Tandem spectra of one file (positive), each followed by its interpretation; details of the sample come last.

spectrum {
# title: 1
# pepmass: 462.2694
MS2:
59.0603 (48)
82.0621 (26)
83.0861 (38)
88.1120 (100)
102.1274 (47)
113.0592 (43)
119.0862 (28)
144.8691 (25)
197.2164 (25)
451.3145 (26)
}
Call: Low-mass fragments fit 113.0592 C6H9O2+, 102.1274 C6H16N+, 88.1120 C5H14N+, 59.0603 C2H7N2+. Formula: undetermined. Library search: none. The spectrum may be mixed. RT 15.5 min. Energy setting: 30.

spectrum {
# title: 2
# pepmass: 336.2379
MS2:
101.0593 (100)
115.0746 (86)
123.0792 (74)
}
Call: Tentative composition C16H34NO6+. Confidence 0.88. The spectrum may be mixed. RT 15.6 min. Energy setting: 30.
Peak formulas, by exact mass: 115.0746 C6H11O2+ | 101.0593 C5H9O2+

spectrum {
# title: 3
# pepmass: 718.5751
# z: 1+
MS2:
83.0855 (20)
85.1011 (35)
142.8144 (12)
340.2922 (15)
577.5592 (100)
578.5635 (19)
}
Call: Low-mass fragments fit 85.1011 C6H13+, 83.0855 C6H11+. Formula: undetermined. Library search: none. RT 15.8 min. Energy setting: 30.

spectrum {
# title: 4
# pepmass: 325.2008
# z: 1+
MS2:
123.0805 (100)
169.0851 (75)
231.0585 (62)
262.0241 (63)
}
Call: Tentative composition C18H29O5+. Confidence 0.64. RT 15.9 min. Energy setting: 30.
Peak formulas, by exact mass: 169.0851 C9H13O3+ | 123.0805 C8H11O+

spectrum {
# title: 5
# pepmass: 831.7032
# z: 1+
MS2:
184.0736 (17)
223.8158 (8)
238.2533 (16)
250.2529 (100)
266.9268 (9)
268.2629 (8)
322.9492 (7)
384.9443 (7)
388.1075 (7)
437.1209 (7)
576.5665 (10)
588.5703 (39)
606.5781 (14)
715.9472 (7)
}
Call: Likely the lipid HexCer 41:1;O3 (C47H91NO9, [M+NH4]+). Confidence 0.83. RT 16.1 min. Energy setting: 30.
Peak formulas, by exact mass: 268.2629 C17H34NO+ | 250.2529 C17H32N+ | 238.2533 C16H32N+ | 184.0736 C9H12O4+•

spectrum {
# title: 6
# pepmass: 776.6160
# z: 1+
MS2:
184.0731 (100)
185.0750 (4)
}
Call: [M+H]+ of PC 35:0, C43H86NO8P. Confidence 1.00. RT 16.2 min. Energy setting: 30.
Peak formulas, by exact mass: 184.0731 C5H15NO4P+

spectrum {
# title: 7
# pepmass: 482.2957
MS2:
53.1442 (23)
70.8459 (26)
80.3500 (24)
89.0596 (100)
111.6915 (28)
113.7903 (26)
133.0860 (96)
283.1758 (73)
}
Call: The ion is C22H44NO10+. The spectrum may be mixed. RT 16.3 min. Energy setting: 30.

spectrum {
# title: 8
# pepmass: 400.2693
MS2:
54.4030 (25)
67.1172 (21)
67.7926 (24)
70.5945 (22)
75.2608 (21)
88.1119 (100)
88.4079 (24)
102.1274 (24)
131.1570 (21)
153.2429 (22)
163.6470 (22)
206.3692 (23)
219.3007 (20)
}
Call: Tentative composition C21H38NO6+. This ion alone may not settle the call. Much of the strong signal is not assigned to this ion. The spectrum may be mixed. RT 16.3 min. Energy setting: 30.

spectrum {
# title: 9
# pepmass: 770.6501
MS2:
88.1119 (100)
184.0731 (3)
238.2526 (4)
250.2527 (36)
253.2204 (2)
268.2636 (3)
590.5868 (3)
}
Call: Likely the lipid HexCer 39:1;O2 (C45H87NO8, [M+H]+). Confidence 0.89. The spectrum may be mixed. RT 16.5 min. Energy setting: 30.
Peak formulas, by exact mass: 250.2527 C17H32N+ | 88.1119 C5H14N+

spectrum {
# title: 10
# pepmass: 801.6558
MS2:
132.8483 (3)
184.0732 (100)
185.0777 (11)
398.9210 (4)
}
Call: Likely the lipid PC O-38:2 (C46H90NO7P, [M+H]+). What was isolated is the M+1 isotope of that ion. Confidence 0.83. The spectrum may be mixed. RT 16.6 min. Energy setting: 30.

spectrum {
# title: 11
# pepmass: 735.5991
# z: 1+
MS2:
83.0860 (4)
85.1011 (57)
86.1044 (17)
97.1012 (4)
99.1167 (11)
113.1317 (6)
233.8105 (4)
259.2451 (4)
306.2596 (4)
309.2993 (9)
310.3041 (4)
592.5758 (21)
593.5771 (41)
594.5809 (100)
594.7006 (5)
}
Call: Tentative composition C40H84N2O7P+. This ion alone may not settle the call. Confidence 0.67. RT 16.8 min. Energy setting: 30.
Peak formulas, by exact mass: 594.5809 C38H76NO3+ | 113.1317 C8H17+ | 99.1167 C7H15+ | 85.1011 C6H13+ | 83.0860 C6H11+

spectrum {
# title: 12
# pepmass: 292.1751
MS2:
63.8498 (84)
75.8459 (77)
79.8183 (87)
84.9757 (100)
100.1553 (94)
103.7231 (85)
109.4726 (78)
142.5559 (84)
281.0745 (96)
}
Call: Tentative composition C13H26NO6+. This ion alone may not settle the call. Much of the strong signal is not assigned to this ion. RT 16.8 min. Energy setting: 30.

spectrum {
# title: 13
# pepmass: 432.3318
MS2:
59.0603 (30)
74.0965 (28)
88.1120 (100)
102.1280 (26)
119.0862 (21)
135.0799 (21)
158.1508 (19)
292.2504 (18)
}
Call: Tentative composition C23H46NO6+. The call may need more than this one scan. Confidence 0.82. The spectrum may be mixed. RT 17.0 min. Energy setting: 30.
Peak formulas, by exact mass: 135.0799 C9H11O+ | 119.0862 C9H11+

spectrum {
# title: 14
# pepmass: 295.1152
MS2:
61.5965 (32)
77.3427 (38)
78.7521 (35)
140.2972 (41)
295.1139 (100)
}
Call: Tentative composition C13H20NaO6+. This ion alone may not settle the call. Much of the strong signal is not assigned to this ion. The spectrum may be mixed. RT 17.1 min. Energy setting: 30.

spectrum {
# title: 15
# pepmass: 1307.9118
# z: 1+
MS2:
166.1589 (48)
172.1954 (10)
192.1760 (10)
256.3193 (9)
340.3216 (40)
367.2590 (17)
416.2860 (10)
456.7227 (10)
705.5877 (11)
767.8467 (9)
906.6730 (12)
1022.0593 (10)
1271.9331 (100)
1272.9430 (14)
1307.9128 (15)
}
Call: Mass differences fit HCl to 1271.9331. Low-mass fragments fit 166.1589 C11H20N+. Formula: undetermined. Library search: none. RT 17.1 min. Energy setting: 30.

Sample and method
Source: Caenorhabditis elegans
Mass spectrometer: Thermo Orbitrap ID-X Tribrid
This injection: time: day 1 adult; genotype: osm-8(dr170) mutant; material: whole worms (day 1 adults); medium: NGM plates with OP50, 51 mM NaCl; method: positive mode lipidomics, C18; chromatography: Reversed phase; Thermo Accucore Vanquish C18+ UHPLC (100 x 2.1mm, 1.5um)
Project: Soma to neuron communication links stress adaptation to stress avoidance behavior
